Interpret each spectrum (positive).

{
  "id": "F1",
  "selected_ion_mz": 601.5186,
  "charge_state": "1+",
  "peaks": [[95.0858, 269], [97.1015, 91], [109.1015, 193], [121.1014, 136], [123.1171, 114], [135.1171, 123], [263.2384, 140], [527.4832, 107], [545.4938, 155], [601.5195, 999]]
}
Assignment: Ion formula probably C39H69O4+. Elutes at 3499 s.
Fragment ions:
- m/z 95.0858 C7H11+
- m/z 97.1015 C7H13+
- m/z 109.1015 C8H13+
- m/z 121.1014 C9H13+
- m/z 123.1171 C9H15+
- m/z 135.1171 C10H15+
- m/z 263.2384 C18H31O+
- m/z 527.4832 C36H63O2+ (loss of C3H6O2)
- m/z 545.4938 C36H65O3+ (loss of C3H4O)
- m/z 601.5195 C39H69O4+ (precursor)

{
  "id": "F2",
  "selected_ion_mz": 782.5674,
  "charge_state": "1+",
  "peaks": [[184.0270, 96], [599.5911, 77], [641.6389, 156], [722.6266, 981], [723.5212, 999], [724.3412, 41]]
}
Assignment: Tentatively the lipid PC 36:4 (C44H80NO8P, [M+H]+). Some main peaks are unassigned, so the spectrum may be mixed. Elutes at 3502 s.

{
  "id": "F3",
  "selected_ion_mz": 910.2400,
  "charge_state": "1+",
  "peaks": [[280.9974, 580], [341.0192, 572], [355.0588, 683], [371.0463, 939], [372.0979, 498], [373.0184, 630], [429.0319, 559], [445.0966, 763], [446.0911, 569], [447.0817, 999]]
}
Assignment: Reads as siloxane background ion. A better scan would help confirm this. Elutes at 3496 s.

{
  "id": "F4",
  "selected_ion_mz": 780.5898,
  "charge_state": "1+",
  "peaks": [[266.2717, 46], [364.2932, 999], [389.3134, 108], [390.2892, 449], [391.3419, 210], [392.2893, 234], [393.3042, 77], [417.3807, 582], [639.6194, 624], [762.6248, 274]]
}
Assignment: Ion formula probably C45H83NO7P+. Elutes at 3548 s.

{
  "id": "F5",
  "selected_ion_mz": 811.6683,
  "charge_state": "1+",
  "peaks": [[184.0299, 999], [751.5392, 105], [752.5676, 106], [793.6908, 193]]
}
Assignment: Ion formula probably C47H92N2O6P+. Another ion of the same compound would help confirm this. Elutes at 3547 s.

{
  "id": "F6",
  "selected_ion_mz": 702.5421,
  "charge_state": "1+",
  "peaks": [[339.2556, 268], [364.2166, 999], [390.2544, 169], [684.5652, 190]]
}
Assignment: Tentatively the lipid PE 34:0 (C39H78NO8P, [M+H-H2O]+). Elutes at 3551 s.
Fragment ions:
- m/z 364.2166 C21H33O3P+•

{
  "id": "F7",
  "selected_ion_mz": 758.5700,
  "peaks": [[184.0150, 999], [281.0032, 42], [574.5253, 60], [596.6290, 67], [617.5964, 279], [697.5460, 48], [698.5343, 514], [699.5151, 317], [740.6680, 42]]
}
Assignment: Ion formula probably C42H81NO8P+. A better scan would help confirm this. Elutes at 3499 s.

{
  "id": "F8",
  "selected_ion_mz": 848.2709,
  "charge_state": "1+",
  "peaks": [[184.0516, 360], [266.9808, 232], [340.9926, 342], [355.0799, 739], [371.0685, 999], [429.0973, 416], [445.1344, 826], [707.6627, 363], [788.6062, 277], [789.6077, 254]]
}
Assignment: Reads as siloxane background ion. A better scan would help confirm this. Elutes at 3519 s.

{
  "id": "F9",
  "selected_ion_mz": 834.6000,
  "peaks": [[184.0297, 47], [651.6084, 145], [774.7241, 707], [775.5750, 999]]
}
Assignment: Ion formula probably C48H85NO8P+. A better scan would help confirm this. Some main peaks are unassigned, so the spectrum may be mixed. Elutes at 3511 s.

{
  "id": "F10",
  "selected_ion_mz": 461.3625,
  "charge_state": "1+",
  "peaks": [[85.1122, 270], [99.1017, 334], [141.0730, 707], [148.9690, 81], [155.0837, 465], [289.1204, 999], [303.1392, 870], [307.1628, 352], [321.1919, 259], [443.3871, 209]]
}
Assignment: Ion formula probably C29H49O4+. A better scan would help confirm this. Some main peaks are unassigned, so the spectrum may be mixed. Elutes at 3513 s.

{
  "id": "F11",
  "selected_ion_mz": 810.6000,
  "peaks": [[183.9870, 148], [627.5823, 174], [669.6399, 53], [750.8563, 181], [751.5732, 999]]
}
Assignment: Ion formula probably C46H85NO8P+. Some main peaks are unassigned, so the spectrum may be mixed. Elutes at 3549 s.

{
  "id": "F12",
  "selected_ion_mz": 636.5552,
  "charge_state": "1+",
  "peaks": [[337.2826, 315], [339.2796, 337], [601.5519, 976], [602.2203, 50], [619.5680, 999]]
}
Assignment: Ion formula C39H74NO5+; adduct and structure open. A better scan would help confirm this. Some main peaks are unassigned, so the spectrum may be mixed. Elutes at 3497 s.

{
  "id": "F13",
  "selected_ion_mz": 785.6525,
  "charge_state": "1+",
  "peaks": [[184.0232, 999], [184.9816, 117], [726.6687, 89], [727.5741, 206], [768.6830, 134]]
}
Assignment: Ion formula probably C45H90N2O6P+. A better scan would help confirm this. Elutes at 3547 s.

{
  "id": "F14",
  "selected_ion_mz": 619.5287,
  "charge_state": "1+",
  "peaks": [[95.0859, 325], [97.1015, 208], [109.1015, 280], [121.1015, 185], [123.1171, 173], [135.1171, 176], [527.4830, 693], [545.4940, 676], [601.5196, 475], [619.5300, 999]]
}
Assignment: Likely formula C39H70O5 ([M+H]+, ion C39H71O5+). Elutes at 3502 s.
Fragment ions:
- m/z 95.0859 C7H11+
- m/z 97.1015 C7H13+
- m/z 109.1015 C8H13+
- m/z 121.1015 C9H13+
- m/z 123.1171 C9H15+
- m/z 135.1171 C10H15+
- m/z 527.4830 C36H63O2+ (loss of C3H8O3)
- m/z 545.4940 C36H65O3+ (loss of C3H6O2)
- m/z 601.5196 C39H69O4+ (loss of H2O)
- m/z 619.5300 C39H71O5+ (precursor)

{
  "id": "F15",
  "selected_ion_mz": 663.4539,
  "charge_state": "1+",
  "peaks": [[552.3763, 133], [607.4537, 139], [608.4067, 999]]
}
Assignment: Ion formula C42H64O4P+; adduct and structure open. A better scan would help confirm this. Some main peaks are unassigned, so the spectrum may be mixed. Elutes at 3517 s.

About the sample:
Source: Mus musculus
Mass spectrometer: LTQ Orbitrap Velos
This injection: time: 2 days; method: lipidomics LC-MS/MS positive mode, LTQ Orbitrap Velos; material: lung
Data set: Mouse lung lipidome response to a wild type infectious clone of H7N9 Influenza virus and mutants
Tags: omics, lipidomics, H7N9
